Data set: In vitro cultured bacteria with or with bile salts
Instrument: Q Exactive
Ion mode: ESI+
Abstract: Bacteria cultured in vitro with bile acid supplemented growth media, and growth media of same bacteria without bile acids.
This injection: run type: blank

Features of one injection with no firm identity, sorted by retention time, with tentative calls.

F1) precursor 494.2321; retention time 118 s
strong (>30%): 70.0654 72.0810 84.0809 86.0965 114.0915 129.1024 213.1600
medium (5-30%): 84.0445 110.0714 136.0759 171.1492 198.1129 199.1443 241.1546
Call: Tentative formulas, best first: C24H36N3O6S+ (score 0.53, explains 97%). The first would be C24H35N3O6S as [M+H]+. Under C24H36N3O6S+: peaks explained: 241.1546 C12H21N2O3+, 213.1600 C11H21N2O2+, 199.1443 C10H19N2O2+, 198.1129 C10H16NO3+, 171.1492 C9H19N2O+, 136.0759 C8H10NO+, 129.1024 C6H13N2O+, 114.0915 C6H12NO+, 110.0714 C5H8N3+, 86.0965 C5H12N+, 84.0809 C5H10N+, 84.0445 C4H6NO+, 72.0810 C4H10N+, 70.0654 C4H8N+. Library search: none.

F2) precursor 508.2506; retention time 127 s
strong (>30%): 70.0654 [C4H8N+] 72.0811 [C4H10N+] 84.0809 [C5H10N+] 86.0965 [C5H12N+] 110.0714 [C5H8N3+] 129.1025 [C6H13N2O+]
medium (5-30%): 84.0445 [C4H6NO+] 114.0915 [C6H12NO+] 136.0761 [C8H10NO+] 166.0614 [C7H8N3O2+] 213.1600 [C11H21N2O2+] 227.1137 235.1188 324.1667 [C14H22N5O4+]
Call: Likely formula C22H33N7O7 ([M+H]+, ion C22H34N7O7+). A better scan would help confirm this. (p = 0.73).
Candidates for C22H33N7O7 [M+H]+, with the chance of each: CCC(C)C(NC(=O)CNC(=O)C1CCC(=O)N1)C(=O)NC(Cc1cnc[nH]1)C(=O)NC(C)C(=O)O (in silico): 15% | something else: 85%

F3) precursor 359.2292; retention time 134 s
strong (>30%): 72.0811 [C4H10N+] 86.0965 [C5H12N+]
medium (5-30%): 70.0655 [C4H8N+] 117.1024 [C5H13N2O+] 129.1025 [C6H13N2O+] 131.1182 [C6H15N2O+] 143.1182 [C7H15N2O+] 183.1132 [C9H15N2O2+] 211.1080 [C10H15N2O3+] 215.1391 [C10H19N2O3+] 228.1343 [C10H18N3O3+] 229.1184 [C10H17N2O4+] 242.1499 [C11H20N3O3+] 243.1340 [C11H19N2O4+]
Call: Tentatively Leu-Gln-Val, CC(C)CC(N)C(=O)NC(CCC(N)=O)C(=O)NC(C(=O)O)C(C)C or a related isomer (C16H30N4O5, [M+H]+). (p = 0.52).
Candidates for C16H30N4O5 [M+H]+, with the chance of each: Leu-Gln-Val, CC(C)CC(N)C(=O)NC(CCC(N)=O)C(=O)NC(C(=O)O)C(C)C: 7% | Val-Gln-Ile, CCC(C)C(NC(=O)C(CCC(N)=O)NC(=O)C(N)C(C)C)C(=O)O: 5% | Val-Gln-Leu, CC(C)CC(NC(=O)C(CCC(N)=O)NC(=O)C(N)C(C)C)C(=O)O: 4% | something else: 84%
